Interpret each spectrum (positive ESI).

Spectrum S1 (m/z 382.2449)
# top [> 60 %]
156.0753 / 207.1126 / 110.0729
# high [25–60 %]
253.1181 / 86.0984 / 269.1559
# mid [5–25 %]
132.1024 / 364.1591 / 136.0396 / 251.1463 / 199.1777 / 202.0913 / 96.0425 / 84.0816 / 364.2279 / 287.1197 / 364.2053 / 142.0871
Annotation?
Best ion formula, uncertain: C18H32N5O4+. A better scan would help confirm this. RT 103 s.

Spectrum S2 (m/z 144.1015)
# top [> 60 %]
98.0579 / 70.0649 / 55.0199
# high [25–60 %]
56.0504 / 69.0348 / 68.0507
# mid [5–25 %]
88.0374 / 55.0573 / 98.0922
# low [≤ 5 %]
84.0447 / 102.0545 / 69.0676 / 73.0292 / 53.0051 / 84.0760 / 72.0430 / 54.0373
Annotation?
The ion is C7H14NO2+. Much of the strong signal is not assigned to this ion. RT 103 s.

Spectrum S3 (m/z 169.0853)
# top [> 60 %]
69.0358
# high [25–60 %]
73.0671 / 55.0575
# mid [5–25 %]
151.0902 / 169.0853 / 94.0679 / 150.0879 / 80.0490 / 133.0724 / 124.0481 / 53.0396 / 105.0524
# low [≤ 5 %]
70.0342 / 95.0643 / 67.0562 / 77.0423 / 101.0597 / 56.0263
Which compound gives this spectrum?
Best ion formula, uncertain: C9H13O3+. Possibly formed in the source. Much of the strong signal is not assigned to this ion. RT 104 s.

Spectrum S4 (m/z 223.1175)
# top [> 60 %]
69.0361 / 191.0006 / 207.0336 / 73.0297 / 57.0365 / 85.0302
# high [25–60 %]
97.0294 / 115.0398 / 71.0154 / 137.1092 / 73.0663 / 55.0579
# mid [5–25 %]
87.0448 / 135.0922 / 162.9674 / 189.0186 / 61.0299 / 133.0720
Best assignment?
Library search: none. No confident formula. Fragments with one fitting formula: 87.0448 C4H7O2+, 73.0297 C3H5O2+. RT 104 s.

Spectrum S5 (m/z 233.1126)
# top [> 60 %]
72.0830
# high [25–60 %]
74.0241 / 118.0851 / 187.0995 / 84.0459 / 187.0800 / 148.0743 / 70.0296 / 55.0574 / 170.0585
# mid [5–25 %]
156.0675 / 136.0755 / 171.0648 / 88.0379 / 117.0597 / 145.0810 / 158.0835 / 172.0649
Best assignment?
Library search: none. No confident formula. Fragments with one fitting formula: 74.0241 C2H4NO2+, 70.0296 C3H4NO+. RT 104 s.

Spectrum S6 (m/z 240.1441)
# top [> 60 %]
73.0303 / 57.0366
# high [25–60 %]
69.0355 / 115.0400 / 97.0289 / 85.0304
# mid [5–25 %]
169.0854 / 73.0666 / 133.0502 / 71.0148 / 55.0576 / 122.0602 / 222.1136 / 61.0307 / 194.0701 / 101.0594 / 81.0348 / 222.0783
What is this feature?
The ion is C9H22NO6+. This ion alone may not settle the call. Much of the strong signal is not assigned to this ion. RT 104 s.

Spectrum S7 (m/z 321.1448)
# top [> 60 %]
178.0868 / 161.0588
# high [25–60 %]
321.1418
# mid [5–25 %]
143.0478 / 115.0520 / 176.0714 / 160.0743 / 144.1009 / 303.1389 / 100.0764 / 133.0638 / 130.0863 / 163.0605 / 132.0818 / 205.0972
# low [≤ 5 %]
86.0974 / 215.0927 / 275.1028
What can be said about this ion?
Likely formula C16H20N2O5 ([M+H]+, ion C16H21N2O5+). Confidence 0.81. RT 104 s.
Peak formulas, by exact mass: 86.0974 C5H12N+; 100.0764 C5H10NO+; 130.0863 C6H12NO2+; 132.0818 C9H10N+; 176.0714 C10H10NO2+; 178.0868 C10H12NO2+; 205.0972 C11H13N2O2+; 215.0927 C10H15O5+; 275.1028 C14H15N2O4+ (C2H6O lost); 321.1418 precursor

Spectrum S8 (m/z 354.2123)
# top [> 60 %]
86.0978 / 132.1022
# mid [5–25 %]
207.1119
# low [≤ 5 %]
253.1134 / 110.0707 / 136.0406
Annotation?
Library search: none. Ranked ion formulas (unconfirmed): C15H32NO8+ (score 0.44, explains 67%). Fragments with one fitting formula: 86.0978 C5H12N+. Possible markers: 86.0978 (leucine or isoleucine immonium). RT 104 s.

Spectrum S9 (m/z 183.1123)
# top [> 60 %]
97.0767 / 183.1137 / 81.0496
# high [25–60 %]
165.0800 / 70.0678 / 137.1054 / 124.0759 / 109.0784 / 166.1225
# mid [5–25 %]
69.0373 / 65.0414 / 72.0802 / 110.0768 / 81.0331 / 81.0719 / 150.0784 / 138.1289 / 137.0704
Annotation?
Likely formula C9H14N2O2 ([M+H]+, ion C9H15N2O2+). RT 105 s.

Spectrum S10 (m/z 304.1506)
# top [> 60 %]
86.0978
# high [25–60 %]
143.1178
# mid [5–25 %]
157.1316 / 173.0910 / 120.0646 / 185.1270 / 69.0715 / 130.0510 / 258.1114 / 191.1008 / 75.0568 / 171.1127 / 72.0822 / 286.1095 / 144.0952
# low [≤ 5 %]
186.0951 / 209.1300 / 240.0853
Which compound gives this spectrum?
Best ion formula, uncertain: C12H22N3O6+. A better scan would help confirm this. RT 105 s.

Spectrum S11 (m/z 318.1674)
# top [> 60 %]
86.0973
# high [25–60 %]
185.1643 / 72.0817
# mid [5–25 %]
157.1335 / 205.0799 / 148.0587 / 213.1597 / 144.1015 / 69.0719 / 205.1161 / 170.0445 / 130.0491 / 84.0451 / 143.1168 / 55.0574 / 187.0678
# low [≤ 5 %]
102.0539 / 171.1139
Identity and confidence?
Best ion formula, uncertain: C13H24N3O6+. A better scan would help confirm this. Confidence 0.70. RT 105 s.
Peak formulas, by exact mass: 72.0817 C4H10N+; 84.0451 C4H6NO+; 86.0973 C5H12N+; 130.0491 C5H8NO3+; 144.1015 C7H14NO2+; 157.1335 C8H17N2O+; 170.0445 C7H8NO4+; 185.1643 C10H21N2O+; 213.1597 C11H21N2O2+

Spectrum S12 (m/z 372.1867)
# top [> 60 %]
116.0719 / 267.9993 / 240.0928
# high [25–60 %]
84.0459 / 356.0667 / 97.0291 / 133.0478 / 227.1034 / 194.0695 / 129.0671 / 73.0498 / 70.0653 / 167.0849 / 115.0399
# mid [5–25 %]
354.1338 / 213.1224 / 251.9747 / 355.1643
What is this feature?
Best ion formula, uncertain: C15H26N5O6+. Confidence 0.57. RT 105 s.
Peak formulas, by exact mass: 70.0653 C4H8N+; 97.0291 C5H5O2+; 115.0399 C5H7O3+; 116.0719 C5H10NO2+; 129.0671 C5H9N2O2+; 194.0695 C9H10N2O3+•; 227.1034 C10H15N2O4+; 240.0928 C5H14N5O6+; 355.1643 C15H23N4O6+ (NH3 lost)
Possible structures for C15H25N5O6 [M+H]+ (probability): Gln-Gln-Pro, NC(=O)CCC(N)C(=O)NC(CCC(N)=O)C(=O)N1CCCC1C(=O)O 20%; Gln-Pro-Gln, NC(=O)CCC(N)C(=O)N1CCCC1C(=O)NC(CCC(N)=O)C(=O)O 4%; NC(=O)CCC(N)C(=O)NC(=O)CCC(N)C(=O)N1CCCC1C(=O)O (in silico) 3%; none of these 73%

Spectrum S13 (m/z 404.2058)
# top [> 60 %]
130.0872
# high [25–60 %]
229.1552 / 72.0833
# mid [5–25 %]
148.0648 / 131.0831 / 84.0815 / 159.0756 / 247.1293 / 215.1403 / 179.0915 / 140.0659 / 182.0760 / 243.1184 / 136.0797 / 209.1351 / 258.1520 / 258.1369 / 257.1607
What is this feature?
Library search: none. No confident formula. Fragments with one fitting formula: 130.0872 C6H12NO2+, 84.0815 C5H10N+. Possible markers: 84.0815 (lysine or pipecolate immonium). RT 105 s.

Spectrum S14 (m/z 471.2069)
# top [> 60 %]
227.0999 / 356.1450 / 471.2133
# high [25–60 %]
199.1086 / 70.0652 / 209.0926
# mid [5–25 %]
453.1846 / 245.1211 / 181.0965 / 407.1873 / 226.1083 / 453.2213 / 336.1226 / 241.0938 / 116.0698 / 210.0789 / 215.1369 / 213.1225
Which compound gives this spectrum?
Likely formula C20H30N4O9 ([M+H]+, ion C20H31N4O9+). Class: Polypeptides. A better scan would help confirm this. Confidence 0.90. RT 105 s.
Peak formulas, by exact mass: 70.0652 C4H8N+; 181.0965 C9H13N2O2+; 199.1086 C9H15N2O3+; 209.0926 C10H13N2O3+; 213.1225 C10H17N2O3+; 226.1083 C11H16NO4+; 227.0999 C5H15N4O6+; 245.1211 C18H15N+•; 356.1450 C15H22N3O7+; 471.2133 precursor

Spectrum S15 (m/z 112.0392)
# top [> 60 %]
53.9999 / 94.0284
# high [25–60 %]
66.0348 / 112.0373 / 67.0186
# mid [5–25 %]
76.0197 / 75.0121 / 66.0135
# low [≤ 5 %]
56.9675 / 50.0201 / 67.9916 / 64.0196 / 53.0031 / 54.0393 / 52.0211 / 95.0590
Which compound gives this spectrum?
Likely formula C5H5NO2 ([M+H]+, ion C5H6NO2+). Confidence 0.99. RT 106 s.
Peak formulas, by exact mass: 66.0348 C4H4N+ (CH2O2 lost); 67.0186 C4H3O+ (CH3NO lost); 94.0284 C5H4NO+ (H2O lost)

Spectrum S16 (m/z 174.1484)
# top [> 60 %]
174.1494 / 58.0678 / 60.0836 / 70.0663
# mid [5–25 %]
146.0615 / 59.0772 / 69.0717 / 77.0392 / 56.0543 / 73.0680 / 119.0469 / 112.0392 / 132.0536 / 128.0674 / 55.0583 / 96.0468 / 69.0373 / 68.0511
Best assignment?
The ion is C9H20NO2+. A better scan would help confirm this. Much of the strong signal is not assigned to this ion. RT 106 s.

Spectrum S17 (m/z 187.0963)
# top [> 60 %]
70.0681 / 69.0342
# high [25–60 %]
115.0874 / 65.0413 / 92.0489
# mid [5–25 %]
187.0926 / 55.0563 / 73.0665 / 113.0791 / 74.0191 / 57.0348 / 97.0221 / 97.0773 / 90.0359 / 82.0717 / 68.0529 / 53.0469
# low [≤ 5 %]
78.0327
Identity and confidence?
Best ion formula, uncertain: C9H15O4+. This ion alone may not settle the call. Much of the strong signal is not assigned to this ion. RT 106 s.

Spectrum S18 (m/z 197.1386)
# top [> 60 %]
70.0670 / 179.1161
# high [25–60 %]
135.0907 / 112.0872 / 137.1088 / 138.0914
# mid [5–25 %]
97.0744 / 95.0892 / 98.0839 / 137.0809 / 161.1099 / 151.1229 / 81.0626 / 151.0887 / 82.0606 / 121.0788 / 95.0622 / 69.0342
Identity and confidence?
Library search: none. No confident formula. Fragments with one fitting formula: 151.1229 C9H15N2+. RT 106 s.

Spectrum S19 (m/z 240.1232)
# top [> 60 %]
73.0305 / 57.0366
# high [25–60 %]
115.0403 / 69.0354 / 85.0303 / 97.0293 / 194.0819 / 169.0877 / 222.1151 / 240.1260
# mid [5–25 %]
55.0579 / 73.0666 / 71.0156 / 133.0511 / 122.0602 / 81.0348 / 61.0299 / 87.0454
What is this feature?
Best ion formula, uncertain: C12H18NO4+. The call may need more than this one scan. Much of the strong signal is not assigned to this ion. RT 106 s.

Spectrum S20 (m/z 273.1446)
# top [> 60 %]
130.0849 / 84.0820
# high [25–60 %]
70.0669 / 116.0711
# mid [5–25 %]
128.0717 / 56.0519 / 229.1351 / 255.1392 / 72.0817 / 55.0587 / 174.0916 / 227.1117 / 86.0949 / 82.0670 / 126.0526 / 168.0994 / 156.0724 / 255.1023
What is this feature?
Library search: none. No confident formula. Neutral losses: C8H13NO5 to 70.0669. Fragments with one fitting formula: 128.0717 C6H10NO2+, 116.0711 C5H10NO2+, 84.0820 C5H10N+, 72.0817 C4H10N+. Possible markers: 84.0820 (lysine or pipecolate immonium). RT 106 s.

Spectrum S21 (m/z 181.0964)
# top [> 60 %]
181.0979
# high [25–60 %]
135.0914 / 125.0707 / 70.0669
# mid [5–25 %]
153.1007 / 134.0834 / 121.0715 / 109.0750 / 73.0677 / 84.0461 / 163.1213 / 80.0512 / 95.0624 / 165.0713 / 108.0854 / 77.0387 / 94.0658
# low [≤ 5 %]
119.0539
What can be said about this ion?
The ion is C9H13N2O2+. A better scan would help confirm this. RT 107 s.

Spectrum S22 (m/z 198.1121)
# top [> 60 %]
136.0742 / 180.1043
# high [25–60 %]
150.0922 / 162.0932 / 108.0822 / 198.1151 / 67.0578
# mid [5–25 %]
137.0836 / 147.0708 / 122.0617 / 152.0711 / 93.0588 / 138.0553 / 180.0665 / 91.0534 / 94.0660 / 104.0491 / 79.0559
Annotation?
Likely formula C10H15NO3 ([M+H]+, ion C10H16NO3+). RT 107 s.

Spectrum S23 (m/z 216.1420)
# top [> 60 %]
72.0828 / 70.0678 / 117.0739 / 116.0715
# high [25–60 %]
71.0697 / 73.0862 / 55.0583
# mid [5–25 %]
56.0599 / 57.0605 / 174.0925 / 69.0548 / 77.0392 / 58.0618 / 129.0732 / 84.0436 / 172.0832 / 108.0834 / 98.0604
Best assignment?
The ion is C10H19N2O3+. What was isolated is the M+1 isotope of that ion. RT 107 s.

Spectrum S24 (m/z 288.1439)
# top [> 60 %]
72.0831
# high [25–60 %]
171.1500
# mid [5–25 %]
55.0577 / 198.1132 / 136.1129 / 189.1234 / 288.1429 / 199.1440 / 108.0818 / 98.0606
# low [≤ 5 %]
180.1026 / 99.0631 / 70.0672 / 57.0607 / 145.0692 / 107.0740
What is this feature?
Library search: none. No confident formula. Fragments with one fitting formula: 136.1129 C9H14N+, 108.0818 C7H10N+. RT 107 s.

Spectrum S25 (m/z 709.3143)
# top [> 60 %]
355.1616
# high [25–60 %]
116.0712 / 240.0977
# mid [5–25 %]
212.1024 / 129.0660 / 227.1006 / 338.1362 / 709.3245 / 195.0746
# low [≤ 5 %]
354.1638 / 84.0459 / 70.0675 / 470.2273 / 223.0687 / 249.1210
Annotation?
Best ion formula, uncertain: C30H45N8O12+. This ion alone may not settle the call. Confidence 0.64. RT 107 s.
Peak formulas, by exact mass: 116.0712 C5H10NO2+; 129.0660 C5H9N2O2+; 240.0977 C10H14N3O4+; 709.3245 precursor

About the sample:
Source given for the study: vinegar
Acquired on: Agilent 5977B,  TripleTOF5600
Sample metadata: material: commercial vinegar
Title: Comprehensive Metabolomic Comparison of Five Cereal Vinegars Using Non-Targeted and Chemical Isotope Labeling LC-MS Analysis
